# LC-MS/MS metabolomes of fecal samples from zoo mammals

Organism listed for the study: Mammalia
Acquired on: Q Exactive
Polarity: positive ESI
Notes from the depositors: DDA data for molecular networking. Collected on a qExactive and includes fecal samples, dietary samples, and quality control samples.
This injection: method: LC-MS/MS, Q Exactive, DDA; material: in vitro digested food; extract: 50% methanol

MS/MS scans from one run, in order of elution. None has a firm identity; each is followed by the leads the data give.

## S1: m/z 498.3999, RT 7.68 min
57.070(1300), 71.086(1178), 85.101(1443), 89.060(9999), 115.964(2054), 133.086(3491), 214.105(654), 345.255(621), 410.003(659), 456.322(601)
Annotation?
Tentatively CCCCCCCCCCCOCCOCCOCCOCCOCCOCCOCCO or a related isomer (C25H52O8, [M+NH4]+). Likely class: Organooxygen compounds. Confidence 0.52.
Assigned peaks: 133.086 = C6H13O3+; 89.060 = C4H9O2+; 85.101 = C6H13+; 71.086 = C5H11+; 57.070 = C4H9+
Possible structures for C25H52O8 [M+NH4]+ (probability): CCCCCCCCCCCOCCOCCOCCOCCOCCOCCOCCO: 52%; something else: 48%

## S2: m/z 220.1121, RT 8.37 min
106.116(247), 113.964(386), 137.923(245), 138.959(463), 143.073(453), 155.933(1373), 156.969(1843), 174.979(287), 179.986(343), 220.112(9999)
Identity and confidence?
Tentative composition C16H14N+. This spectrum alone may not be enough to confirm it.

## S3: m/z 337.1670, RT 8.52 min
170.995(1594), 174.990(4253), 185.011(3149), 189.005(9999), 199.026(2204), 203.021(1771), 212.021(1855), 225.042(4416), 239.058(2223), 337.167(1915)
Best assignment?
Likely metal adduct ion. Confidence 0.88.

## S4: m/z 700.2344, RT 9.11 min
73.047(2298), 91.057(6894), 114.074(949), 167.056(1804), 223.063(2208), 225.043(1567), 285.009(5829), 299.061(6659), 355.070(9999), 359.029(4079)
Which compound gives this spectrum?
Likely siloxane background ion. Confidence 0.95.

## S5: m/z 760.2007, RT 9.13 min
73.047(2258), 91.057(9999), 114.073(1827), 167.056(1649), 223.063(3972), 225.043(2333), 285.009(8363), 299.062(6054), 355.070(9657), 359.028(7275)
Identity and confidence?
Likely siloxane background ion. Confidence 0.95.

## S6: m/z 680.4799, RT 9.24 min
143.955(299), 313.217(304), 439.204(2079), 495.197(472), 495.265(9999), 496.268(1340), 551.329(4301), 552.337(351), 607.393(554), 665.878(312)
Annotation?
Tentatively Tris(2,4-di-tert-butylphenyl)phosphate, CC(C)(C)c1ccc(OP(=O)(Oc2ccc(C(C)(C)C)cc2C(C)(C)C)Oc2ccc(C(C)(C)C)cc2C(C)(C)C)c(C(C)(C)C)c1 or a related isomer (C42H63O4P, [M+NH4]+). Confidence 0.64.
Assigned peaks: 551.329 = C34H48O4P+ loss of C8H19N; 495.265 = C30H40O4P+ loss of C12H27N; 439.204 = C26H32O4P+
Possible structures for C42H63O4P [M+NH4]+ (probability): Tris(2,4-di-tert-butylphenyl)phosphate, CC(C)(C)c1ccc(OP(=O)(Oc2ccc(C(C)(C)C)cc2C(C)(C)C)Oc2ccc(C(C)(C)C)cc2C(C)(C)C)c(C(C)(C)C)c1: 21%; tris(3,5-ditert-butylphenyl) phosphate, CC(C)(C)c1cc(OP(=O)(Oc2cc(C(C)(C)C)cc(C(C)(C)C)c2)Oc2cc(C(C)(C)C)cc(C(C)(C)C)c2)cc(C(C)(C)C)c1: 5%; something else: 74%

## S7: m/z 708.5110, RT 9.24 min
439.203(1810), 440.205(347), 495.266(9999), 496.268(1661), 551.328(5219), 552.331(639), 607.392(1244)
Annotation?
Formula candidates: C44H71NO4P+ (73% of fragment height).

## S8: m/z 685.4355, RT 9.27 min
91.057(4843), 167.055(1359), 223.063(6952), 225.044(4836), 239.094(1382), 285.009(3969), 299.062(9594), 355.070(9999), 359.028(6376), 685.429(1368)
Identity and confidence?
Likely siloxane background ion. Confidence 0.95.

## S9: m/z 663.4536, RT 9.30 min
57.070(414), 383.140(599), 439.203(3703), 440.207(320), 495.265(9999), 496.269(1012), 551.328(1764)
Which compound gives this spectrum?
[M+H]+ of C42H63O4P, probably Tris(2,4-di-tert-butylphenyl)phosphate, CC(C)(C)c1ccc(OP(=O)(Oc2ccc(C(C)(C)C)cc2C(C)(C)C)Oc2ccc(C(C)(C)C)cc2C(C)(C)C)c(C(C)(C)C)c1. Confidence 0.82.
Assigned peaks: 551.328 = C34H48O4P+ loss of C8H16; 495.265 = C30H40O4P+ loss of C12H24; 439.203 = C26H32O4P+; 383.140 = C22H24O4P+; 57.070 = C4H9+ (*C(C)(C)C)
Possible structures for C42H63O4P [M+H]+ (probability): Tris(2,4-di-tert-butylphenyl)phosphate, CC(C)(C)c1ccc(OP(=O)(Oc2ccc(C(C)(C)C)cc2C(C)(C)C)Oc2ccc(C(C)(C)C)cc2C(C)(C)C)c(C(C)(C)C)c1: 82%; something else: 18%

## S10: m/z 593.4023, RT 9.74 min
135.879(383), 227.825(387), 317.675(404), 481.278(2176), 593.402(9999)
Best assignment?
Tentative composition C32H58NaO8+. Confidence 0.89.
Assigned peaks: 593.402 = C32H58NaO8+ (precursor); 481.278 = C24H42NaO8+ loss of C8H16
Possible structures for C32H58O8 [M+Na]+ (probability): tris(2-ethylhexyl) 2-acetyloxypropane-1,2,3-tricarboxylate, CCCCC(CC)COC(=O)CC(CC(=O)OCC(CC)CCCC)(OC(C)=O)C(=O)OCC(CC)CCCC: 49%; something else: 51%

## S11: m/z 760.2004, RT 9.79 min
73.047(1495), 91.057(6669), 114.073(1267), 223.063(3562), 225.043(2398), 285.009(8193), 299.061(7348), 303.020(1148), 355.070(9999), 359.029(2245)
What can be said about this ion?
Likely siloxane background ion. Confidence 0.95.

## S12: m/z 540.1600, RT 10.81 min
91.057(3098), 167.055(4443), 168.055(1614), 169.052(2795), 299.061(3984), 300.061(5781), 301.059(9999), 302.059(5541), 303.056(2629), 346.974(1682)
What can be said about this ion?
Not annotated.

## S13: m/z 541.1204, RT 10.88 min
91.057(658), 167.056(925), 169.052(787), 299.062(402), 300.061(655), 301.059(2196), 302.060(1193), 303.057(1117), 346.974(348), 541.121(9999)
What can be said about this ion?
No confident match or formula.

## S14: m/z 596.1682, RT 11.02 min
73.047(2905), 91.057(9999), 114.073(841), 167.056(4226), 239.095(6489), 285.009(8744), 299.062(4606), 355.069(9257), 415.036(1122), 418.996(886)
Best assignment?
Likely siloxane background ion. Confidence 0.95.

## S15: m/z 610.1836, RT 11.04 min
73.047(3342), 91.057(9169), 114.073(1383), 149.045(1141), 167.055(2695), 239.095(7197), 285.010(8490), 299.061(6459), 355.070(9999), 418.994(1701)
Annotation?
Likely siloxane background ion. Confidence 0.95.
